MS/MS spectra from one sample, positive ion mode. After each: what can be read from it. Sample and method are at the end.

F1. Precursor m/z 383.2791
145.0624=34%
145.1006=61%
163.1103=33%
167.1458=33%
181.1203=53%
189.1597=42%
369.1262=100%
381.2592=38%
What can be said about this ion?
Composition C22H39O5+; not identified further. This scan alone may not settle the call. Some main peaks are unassigned, so the spectrum may be mixed. tR 3.5 min.

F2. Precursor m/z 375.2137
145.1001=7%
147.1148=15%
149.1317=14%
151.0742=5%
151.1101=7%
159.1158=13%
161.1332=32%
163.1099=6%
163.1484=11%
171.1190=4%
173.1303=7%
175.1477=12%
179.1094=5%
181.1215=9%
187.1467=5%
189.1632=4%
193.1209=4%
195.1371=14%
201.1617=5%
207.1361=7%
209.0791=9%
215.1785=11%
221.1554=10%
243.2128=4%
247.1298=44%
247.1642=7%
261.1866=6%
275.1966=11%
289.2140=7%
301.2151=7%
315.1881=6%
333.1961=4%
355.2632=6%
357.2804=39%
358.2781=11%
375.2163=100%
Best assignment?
No formula scored well. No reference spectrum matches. tR 1.7 min.

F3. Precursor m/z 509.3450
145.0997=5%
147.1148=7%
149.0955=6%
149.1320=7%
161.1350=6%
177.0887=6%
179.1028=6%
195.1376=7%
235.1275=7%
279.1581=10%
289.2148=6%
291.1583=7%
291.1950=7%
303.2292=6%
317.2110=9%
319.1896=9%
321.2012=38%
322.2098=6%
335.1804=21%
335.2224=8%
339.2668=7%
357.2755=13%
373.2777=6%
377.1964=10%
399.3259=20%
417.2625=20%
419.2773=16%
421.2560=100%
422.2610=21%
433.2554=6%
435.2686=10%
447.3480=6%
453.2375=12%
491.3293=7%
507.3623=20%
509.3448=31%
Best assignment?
Low-mass fragments fit 149.0955 C10H13O+. No formula scored well. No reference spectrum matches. tR 3.7 min.

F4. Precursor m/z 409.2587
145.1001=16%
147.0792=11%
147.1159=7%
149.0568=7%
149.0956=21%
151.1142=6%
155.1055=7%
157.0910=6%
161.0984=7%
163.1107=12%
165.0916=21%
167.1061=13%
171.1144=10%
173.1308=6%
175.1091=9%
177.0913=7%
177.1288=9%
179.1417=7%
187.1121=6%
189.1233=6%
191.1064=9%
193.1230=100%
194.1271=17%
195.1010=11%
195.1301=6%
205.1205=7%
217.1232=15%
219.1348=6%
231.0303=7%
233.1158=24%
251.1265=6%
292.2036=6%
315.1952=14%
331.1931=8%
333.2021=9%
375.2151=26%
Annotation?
Tentative composition C23H37O6+. Confidence 0.80. tR 2.1 min.
Peaks:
  375.2151 C22H31O5+
  315.1952 C20H27O3+
  251.1265 C14H19O4+
  233.1158 C14H17O3+
  195.1010 C11H15O3+
  191.1064 C12H15O2+
  187.1121 C13H15O+
  179.1417 C12H19O+
  177.0913 C11H13O2+
  167.1061 C10H15O2+
  165.0916 C10H13O2+
  163.1107 C11H15O+
  155.1055 C9H15O2+
  149.0956 C10H13O+
  147.0792 C10H11O+

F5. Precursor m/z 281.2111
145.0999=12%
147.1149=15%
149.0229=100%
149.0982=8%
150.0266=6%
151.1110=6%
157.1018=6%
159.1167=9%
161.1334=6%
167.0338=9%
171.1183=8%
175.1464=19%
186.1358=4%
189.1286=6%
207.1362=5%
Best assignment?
C17H29O3+; most likely C17H28O3 as [M+H]+. No structure assigned. tR 2.9 min.

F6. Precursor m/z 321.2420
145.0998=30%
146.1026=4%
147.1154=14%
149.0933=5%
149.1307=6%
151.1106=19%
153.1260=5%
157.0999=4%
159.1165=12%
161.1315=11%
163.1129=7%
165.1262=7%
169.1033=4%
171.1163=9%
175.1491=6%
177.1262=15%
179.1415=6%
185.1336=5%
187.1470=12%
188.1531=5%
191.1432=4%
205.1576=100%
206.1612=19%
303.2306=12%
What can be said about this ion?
Tentative composition C20H33O3+. This ion alone may not settle the call. Confidence 0.86. tR 3.0 min.
Peaks:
  303.2306 C20H31O2+
  205.1576 C14H21O+
  191.1432 C13H19O+
  187.1470 C14H19+
  177.1262 C12H17O+
  171.1163 C13H15+
  165.1262 C11H17O+
  159.1165 C12H15+
  157.0999 C12H13+

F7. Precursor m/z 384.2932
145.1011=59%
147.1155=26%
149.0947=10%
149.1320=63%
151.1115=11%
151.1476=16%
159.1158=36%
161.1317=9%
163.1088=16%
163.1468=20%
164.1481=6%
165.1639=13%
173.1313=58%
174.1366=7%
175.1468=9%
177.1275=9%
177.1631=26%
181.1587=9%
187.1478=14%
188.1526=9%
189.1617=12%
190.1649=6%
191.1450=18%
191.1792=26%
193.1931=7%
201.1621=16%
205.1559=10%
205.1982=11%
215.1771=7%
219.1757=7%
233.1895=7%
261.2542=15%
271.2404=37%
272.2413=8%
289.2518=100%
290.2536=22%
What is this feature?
Low-mass fragments fit 165.1639 C12H21+, 151.1476 C11H19+. No formula scored well. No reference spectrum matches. tR 4.0 min.

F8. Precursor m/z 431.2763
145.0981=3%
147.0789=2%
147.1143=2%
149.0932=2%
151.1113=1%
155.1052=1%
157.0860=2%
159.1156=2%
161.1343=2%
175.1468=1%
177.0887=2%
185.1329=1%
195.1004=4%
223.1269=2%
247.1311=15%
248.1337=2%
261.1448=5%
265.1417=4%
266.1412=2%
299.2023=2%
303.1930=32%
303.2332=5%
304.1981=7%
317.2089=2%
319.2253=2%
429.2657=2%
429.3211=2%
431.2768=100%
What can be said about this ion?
Tentative composition C24H40NaO5+. Confidence 0.87. tR 3.8 min.
Peaks:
  431.2768 C24H40NaO5+ (precursor)
  319.2253 C20H31O3+
  317.2089 C18H30NaO3+
  303.1930 C17H28NaO3+
  261.1448 C14H22NaO3+
  247.1311 C13H20NaO3+
  195.1004 C11H15O3+
  185.1329 C14H17+
  177.0887 C9H14NaO2+
  175.1468 C13H19+
  159.1156 C12H15+
  157.0860 C8H13O3+
  149.0932 C8H14NaO+

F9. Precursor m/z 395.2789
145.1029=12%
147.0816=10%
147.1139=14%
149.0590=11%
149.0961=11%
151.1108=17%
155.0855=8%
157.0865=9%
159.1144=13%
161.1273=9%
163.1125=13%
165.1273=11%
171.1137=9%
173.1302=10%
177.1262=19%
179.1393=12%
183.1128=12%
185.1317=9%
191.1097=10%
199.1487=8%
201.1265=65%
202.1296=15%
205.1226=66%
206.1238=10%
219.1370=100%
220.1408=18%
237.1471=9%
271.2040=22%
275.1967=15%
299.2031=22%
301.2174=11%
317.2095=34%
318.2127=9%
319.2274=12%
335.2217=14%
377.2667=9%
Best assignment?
C23H39O5+; most likely C23H38O5 as [M+H]+. No structure assigned. Confidence 0.90. tR 3.0 min.
Peaks:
  377.2667 C23H37O4+
  335.2217 C20H31O4+
  319.2274 C20H31O3+
  317.2095 C20H29O3+
  237.1471 C14H21O3+
  219.1370 C14H19O2+
  205.1226 C13H17O2+
  201.1265 C14H17O+
  199.1487 C15H19+
  185.1317 C14H17+
  177.1262 C12H17O+
  165.1273 C11H17O+
  157.0865 C8H13O3+
  155.0855 C12H11+
  149.0961 C10H13O+
  149.0590 C9H9O2+
Ranked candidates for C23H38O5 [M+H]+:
  Gemeprost, CCCCC(C)(C)C(O)C=CC1C(O)CC(=O)C1CCCCC=CC(=O)OC (34%)
  not listed (66%)

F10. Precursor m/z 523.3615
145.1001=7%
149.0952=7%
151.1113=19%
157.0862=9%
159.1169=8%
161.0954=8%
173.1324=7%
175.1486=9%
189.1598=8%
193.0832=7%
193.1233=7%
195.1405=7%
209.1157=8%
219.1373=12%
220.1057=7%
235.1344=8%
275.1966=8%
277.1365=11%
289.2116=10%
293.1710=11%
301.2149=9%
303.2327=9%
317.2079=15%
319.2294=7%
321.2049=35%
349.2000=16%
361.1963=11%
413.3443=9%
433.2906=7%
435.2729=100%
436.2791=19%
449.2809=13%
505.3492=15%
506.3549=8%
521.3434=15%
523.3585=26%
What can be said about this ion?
Losses from the precursor: H2O to 505.3492. Low-mass fragments fit 173.1324 C13H17+, 159.1169 C12H15+, 157.0862 C8H13O3+. No formula scored well. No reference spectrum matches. tR 4.1 min.

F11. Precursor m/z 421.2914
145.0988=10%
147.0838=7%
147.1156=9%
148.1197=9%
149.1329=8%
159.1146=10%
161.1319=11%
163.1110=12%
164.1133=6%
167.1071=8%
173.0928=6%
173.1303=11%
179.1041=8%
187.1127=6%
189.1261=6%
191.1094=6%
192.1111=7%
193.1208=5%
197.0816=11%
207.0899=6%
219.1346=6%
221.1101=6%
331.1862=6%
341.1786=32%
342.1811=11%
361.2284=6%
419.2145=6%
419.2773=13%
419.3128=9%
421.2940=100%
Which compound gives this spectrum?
No formula scored well. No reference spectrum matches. tR 3.8 min.

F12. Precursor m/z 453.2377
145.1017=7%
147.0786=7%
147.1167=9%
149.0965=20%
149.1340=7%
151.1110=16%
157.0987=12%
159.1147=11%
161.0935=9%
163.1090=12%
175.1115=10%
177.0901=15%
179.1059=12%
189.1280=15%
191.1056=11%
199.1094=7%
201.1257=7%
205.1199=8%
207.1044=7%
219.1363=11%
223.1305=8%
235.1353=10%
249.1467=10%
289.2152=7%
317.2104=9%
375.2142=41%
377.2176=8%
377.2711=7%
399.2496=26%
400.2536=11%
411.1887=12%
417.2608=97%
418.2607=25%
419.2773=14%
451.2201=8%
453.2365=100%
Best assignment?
Likely CC(C)OC(=O)COCC=CCC1C(Cl)CC(O)C1CCC(O)C1CCCCC1 (C23H39ClO5, [M+Na]+). Confidence 0.79. tR 3.8 min.
Peaks:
  453.2365 C23H39ClNaO5+ (precursor)
  417.2608 C23H38NaO5+
  411.1887 C20H33ClNaO5+
  375.2142 C20H32NaO5+
  317.2104 C20H29O3+
  289.2152 C19H29O2+
  249.1467 C13H22NaO3+
  223.1305 C11H20NaO3+
  205.1199 C11H18NaO2+
  199.1094 C12H16NaO+
  191.1056 C12H15O2+
  189.1280 C13H17O+
  179.1059 C11H15O2+
  177.0901 C11H13O2+
  175.1115 C12H15O+
  163.1090 C9H16NaO+
  161.0935 C9H14NaO+
  149.0965 C10H13O+
  147.0786 C8H12NaO+
Ranked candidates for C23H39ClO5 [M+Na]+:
  CC(C)OC(=O)COCC=CCC1C(Cl)CC(O)C1CCC(O)C1CCCCC1 (79%)
  CC(C)OC(=O)CCCC=CCC1C(Cl)CC(O)C1OCC(O)C1CCCCC1 (3%)
  not listed (18%)

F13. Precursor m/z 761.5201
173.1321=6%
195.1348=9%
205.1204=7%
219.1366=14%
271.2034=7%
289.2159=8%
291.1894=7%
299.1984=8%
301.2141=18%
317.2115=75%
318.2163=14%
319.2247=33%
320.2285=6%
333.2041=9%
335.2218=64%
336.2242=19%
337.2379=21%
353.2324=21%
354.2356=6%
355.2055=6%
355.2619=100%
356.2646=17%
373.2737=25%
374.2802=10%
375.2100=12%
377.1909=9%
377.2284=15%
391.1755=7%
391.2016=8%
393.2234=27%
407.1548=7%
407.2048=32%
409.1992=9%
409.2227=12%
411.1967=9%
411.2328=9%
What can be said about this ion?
Tentative composition C44H73O10+. Confidence 0.59. tR 0.7 min.
Peaks:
  411.2328 C29H31O2+
  409.2227 C22H33O7+
  409.1992 C25H29O5+
  407.2048 C22H31O7+
  391.1755 C21H27O7+
  377.1909 C28H25O+
  375.2100 C29H27+
  373.2737 C24H37O3+
  355.2619 C24H35O2+
  355.2055 C26H27O+
  353.2324 C20H33O5+
  337.2379 C20H33O4+
  335.2218 C20H31O4+
  333.2041 C20H29O4+
  317.2115 C20H29O3+
  289.2159 C19H29O2+
  219.1366 C14H19O2+
  173.1321 C13H17+

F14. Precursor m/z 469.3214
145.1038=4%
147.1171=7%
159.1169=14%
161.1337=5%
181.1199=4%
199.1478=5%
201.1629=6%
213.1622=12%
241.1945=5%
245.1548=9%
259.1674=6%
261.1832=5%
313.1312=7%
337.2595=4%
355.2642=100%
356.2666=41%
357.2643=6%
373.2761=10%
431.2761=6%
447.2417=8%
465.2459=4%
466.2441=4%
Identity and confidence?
Low-mass fragments fit 159.1169 C12H15+. No formula scored well. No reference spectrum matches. tR 1.0 min.

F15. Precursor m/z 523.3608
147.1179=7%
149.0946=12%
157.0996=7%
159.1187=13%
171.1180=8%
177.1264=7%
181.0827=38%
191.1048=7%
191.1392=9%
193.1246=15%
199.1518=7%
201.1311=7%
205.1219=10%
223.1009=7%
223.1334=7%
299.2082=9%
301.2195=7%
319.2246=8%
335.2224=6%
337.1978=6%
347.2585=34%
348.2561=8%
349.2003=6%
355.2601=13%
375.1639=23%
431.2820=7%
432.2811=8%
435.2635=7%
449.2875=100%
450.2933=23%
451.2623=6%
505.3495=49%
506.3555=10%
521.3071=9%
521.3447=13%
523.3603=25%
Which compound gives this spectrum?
Tentative composition C28H52NaO7+. Confidence 0.53. tR 3.4 min.
Peaks:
  523.3603 C28H52NaO7+ (precursor)
  505.3495 C28H50NaO6+
  449.2875 C24H42NaO6+
  337.1978 C17H30NaO5+
  319.2246 C18H32NaO3+
  223.1334 C13H19O3+
  205.1219 C13H17O2+
  191.1048 C10H16NaO2+
  181.0827 C8H14NaO3+
  177.1264 C12H17O+

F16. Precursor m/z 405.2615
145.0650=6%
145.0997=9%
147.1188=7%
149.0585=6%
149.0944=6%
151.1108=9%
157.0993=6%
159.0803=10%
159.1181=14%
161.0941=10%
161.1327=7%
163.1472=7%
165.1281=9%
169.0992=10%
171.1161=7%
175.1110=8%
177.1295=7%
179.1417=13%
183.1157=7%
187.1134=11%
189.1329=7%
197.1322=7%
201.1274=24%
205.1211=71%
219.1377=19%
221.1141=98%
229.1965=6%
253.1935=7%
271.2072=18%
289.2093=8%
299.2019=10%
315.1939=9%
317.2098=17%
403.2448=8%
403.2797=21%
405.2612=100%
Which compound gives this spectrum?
Tentative composition C22H38NaO5+. Confidence 0.84. tR 3.6 min.
Peaks:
  405.2612 C22H38NaO5+ (precursor)
  317.2098 C20H29O3+
  253.1935 C19H25+
  221.1141 C11H18NaO3+
  219.1377 C14H19O2+
  205.1211 C13H17O2+
  201.1274 C14H17O+
  197.1322 C15H17+
  183.1157 C14H15+
  179.1417 C12H19O+
  175.1110 C12H15O+
  171.1161 C13H15+
  165.1281 C11H17O+
  161.0941 C9H14NaO+
  159.0803 C11H11O+
  149.0944 C8H14NaO+
  149.0585 C9H9O2+
  145.0650 C10H9O+
Ranked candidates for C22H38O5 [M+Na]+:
  Unoprostone, CCCCCCCC(=O)CCC1C(O)CC(O)C1CC=CCCCC(=O)O (15%)
  not listed (85%)

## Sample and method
Acquired on: maXis
Sample metadata: method: LC-MS/MS, maXis Q-ToF, positive mode; material: synthetic acyl ester mixture with fatty acid C20:3; run type: standard
Study: Synthetic mixtures of acyl esters
Keywords: acyl esters, lipid
MassIVE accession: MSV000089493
